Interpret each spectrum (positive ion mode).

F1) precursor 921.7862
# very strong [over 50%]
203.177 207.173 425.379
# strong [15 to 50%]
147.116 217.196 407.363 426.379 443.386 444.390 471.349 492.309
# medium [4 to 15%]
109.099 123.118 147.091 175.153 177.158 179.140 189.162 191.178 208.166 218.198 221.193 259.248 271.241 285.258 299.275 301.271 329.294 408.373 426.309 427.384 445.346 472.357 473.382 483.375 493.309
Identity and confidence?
Low-mass fragments fit 147.116 C11H15+, 147.091 C9H11N2+. Formula: undetermined. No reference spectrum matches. RT 11.0 min.

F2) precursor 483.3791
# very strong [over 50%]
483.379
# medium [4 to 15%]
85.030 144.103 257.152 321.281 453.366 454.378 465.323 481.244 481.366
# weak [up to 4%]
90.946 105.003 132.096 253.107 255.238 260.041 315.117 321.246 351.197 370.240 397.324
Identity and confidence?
Best ion formula, uncertain: C30H52NaO3+. This scan alone may not settle the call. RT 11.3 min.

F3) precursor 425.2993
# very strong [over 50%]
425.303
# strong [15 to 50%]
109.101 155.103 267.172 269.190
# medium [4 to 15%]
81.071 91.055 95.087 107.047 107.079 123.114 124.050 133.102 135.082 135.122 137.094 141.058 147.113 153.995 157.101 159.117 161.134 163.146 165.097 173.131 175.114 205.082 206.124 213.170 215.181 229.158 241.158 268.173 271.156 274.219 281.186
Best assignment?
Low-mass fragments fit 159.117 C12H15+, 157.101 C12H13+, 109.101 C8H13+, 91.055 C7H7+. Formula: undetermined. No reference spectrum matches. RT 11.3 min.

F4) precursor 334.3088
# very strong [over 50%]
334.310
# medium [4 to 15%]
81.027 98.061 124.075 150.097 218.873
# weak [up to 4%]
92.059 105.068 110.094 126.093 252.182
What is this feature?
Ion formula C22H40NO+; adduct and structure open. This scan alone may not settle the call. RT 13.7 min.

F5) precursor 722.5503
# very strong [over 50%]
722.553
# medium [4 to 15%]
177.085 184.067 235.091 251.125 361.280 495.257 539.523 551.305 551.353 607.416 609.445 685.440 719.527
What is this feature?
Ion formula C40H77NNaO8+; adduct and structure open. This ion alone may not settle the call. RT 14.5 min.

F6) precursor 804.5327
# very strong [over 50%]
148.005 184.072 [C5H15NO4P+] 486.261 [C24H41NO7P+]
# strong [15 to 50%]
487.270 [C24H42NO7P+•] 679.519 680.525
# medium [4 to 15%]
95.090 165.086 336.291 340.289 361.250 407.224 466.231 488.262 [C20H43NO10P+] 526.255 643.499 661.519 [C40H72NO4P+•] 768.529 769.522 784.607 786.536 788.553
Identity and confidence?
Best ion formula, uncertain: C42H79NO11P+. Confidence 0.66. RT 14.5 min.

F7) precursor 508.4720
# very strong [over 50%]
236.237 [C16H30N+]
# strong [15 to 50%]
224.237 [C15H30N+] 237.242 254.249 [C16H32NO+]
# medium [4 to 15%]
123.048 155.039 181.085 [C10H13O3+] 196.213 207.136 208.209 225.239 236.185 264.273 283.255 355.075
What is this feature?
Best ion formula, uncertain: C32H62NO3+. This ion alone may not settle the call. Confidence 0.60. RT 14.7 min.

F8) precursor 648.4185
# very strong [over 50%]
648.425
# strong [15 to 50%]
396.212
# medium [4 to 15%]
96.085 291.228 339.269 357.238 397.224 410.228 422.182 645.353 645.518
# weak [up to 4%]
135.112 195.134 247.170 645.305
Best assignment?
Low-mass fragments fit 135.112 C5H15N2O2+. Ranked ion formulas (unconfirmed): C35H58N3O8+ (score 0.34, explains 68%). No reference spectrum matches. RT 14.7 min.

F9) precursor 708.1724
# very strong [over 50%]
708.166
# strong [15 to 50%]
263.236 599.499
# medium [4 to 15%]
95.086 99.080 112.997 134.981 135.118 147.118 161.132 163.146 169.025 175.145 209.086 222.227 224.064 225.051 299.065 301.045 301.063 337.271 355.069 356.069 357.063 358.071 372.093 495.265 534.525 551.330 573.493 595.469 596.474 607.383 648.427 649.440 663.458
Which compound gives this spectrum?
Low-mass fragments fit 161.132 C12H17+, 99.080 C6H11O+, 95.086 C7H11+. Formula: undetermined. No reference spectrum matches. RT 14.7 min.

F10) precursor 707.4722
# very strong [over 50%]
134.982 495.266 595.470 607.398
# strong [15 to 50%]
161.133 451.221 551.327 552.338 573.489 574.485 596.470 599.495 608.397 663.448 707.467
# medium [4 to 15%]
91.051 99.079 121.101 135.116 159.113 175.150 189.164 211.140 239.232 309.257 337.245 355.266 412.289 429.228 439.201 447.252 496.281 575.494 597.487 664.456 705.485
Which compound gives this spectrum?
Low-mass fragments fit 161.133 C12H17+, 159.113 C7H15N2O2+, 135.116 C10H15+, 121.101 C9H13+. Formula: undetermined. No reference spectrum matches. RT 15.1 min.

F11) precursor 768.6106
# very strong [over 50%]
357.277 [C24H37O2+]
# strong [15 to 50%]
358.283 359.294 [C24H39O2+]
# medium [4 to 15%]
108.071 135.118 177.163 [C13H21+] 181.123 [C11H17O2+] 203.187 207.134 221.152 223.170 249.180 250.197 255.159 [C14H23O4+] 277.218 339.269 [C24H35O+] 359.228 360.291 643.531 [C41H71O5+] 686.439 715.581 716.537 768.610 [precursor]
Identity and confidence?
Best ion formula, uncertain: C48H82NO6+. This ion alone may not settle the call. Confidence 0.71. RT 15.8 min.

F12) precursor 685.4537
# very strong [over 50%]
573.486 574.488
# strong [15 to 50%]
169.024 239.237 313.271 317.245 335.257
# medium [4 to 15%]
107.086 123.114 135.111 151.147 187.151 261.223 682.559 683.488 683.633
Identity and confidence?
Low-mass fragments fit 169.024 C6H5N2O4+, 151.147 C11H19+, 107.086 C8H11+. Formula: undetermined. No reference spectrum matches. RT 15.9 min.

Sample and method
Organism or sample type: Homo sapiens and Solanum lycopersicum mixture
MS platform: maXis
Preparation in this study: Extraction in 70/30 MeOH/water, Oasis HLB SPE, resuspension with amitriptyline internal standard. UHPLC on Kinetex C18 or C18 polar columns, Maxis II qTOF, positive mode, triplicate injections.
Serum percent: 0
Material: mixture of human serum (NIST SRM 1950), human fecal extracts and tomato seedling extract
Extract: 70/30 methanol/water, SPE Oasis HLB
Project: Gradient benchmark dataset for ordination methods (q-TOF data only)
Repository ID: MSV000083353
